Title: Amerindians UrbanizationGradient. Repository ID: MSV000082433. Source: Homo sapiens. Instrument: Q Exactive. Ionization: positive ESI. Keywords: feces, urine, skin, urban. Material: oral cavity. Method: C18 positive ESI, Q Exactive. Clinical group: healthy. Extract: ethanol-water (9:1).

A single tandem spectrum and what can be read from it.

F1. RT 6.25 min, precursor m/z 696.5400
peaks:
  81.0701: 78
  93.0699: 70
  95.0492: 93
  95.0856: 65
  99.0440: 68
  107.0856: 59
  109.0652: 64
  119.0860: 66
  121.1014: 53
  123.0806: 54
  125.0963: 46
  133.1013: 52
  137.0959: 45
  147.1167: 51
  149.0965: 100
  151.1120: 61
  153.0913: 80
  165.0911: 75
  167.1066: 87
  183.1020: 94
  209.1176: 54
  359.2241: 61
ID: Ion formula probably C40H74NO8+.
Peak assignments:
- m/z 81.0701 C6H9+
- m/z 93.0699 C7H9+
- m/z 95.0492 C6H7O+
- m/z 95.0856 C7H11+
- m/z 99.0440 C5H7O2+
- m/z 107.0856 C8H11+
- m/z 109.0652 C7H9O+
- m/z 119.0860 C9H11+
- m/z 137.0959 C9H13O+
- m/z 147.1167 C11H15+
- m/z 151.1120 C10H15O+
- m/z 165.0911 C10H13O2+
- m/z 167.1066 C10H15O2+
- m/z 183.1020 C10H15O3+
- m/z 209.1176 C12H17O3+
